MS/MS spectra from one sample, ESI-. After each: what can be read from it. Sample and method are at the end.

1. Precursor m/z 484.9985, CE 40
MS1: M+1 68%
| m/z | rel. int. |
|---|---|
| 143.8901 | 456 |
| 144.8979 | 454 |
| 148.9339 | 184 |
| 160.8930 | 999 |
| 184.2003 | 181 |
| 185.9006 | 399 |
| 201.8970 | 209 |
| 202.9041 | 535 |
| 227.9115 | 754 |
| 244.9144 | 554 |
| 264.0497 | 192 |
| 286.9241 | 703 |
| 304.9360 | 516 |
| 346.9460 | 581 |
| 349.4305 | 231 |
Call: Reads as inorganic or metal-containing ion. Estimated probability 0.65. Retention time: 8.5 min.

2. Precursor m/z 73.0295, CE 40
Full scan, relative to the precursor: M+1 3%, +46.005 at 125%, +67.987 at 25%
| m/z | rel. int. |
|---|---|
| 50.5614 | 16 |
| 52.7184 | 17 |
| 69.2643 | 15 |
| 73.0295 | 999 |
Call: Composition C3H5O2-; not identified further. May be an in-source fragment. Retention time: 8.5 min.

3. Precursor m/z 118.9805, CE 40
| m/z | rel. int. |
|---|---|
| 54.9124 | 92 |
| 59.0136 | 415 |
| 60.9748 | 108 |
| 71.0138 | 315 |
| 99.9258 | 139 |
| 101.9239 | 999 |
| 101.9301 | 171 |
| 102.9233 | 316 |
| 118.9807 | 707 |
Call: Reads as inorganic or metal-containing ion. Estimated probability 0.65. The spectrum may be mixed. Retention time: 8.4 min.

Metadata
MS platform: Thermo Q Exactive HF-X Orbitrap
Study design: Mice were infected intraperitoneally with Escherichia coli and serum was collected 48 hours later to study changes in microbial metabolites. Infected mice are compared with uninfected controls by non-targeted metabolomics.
Preparation in this study: Serum extracted with 10 volumes ice-cold 80% methanol with 13C6-hippuric acid internal standard; HILIC (SeQuant ZIC-pHILIC) LC-MS on Q Exactive HF-X, full MS with polarity switching; pooled QC with data-dependent MS/MS.
Method: negative ion data-dependent MS/MS
Run type: pooled QC
Run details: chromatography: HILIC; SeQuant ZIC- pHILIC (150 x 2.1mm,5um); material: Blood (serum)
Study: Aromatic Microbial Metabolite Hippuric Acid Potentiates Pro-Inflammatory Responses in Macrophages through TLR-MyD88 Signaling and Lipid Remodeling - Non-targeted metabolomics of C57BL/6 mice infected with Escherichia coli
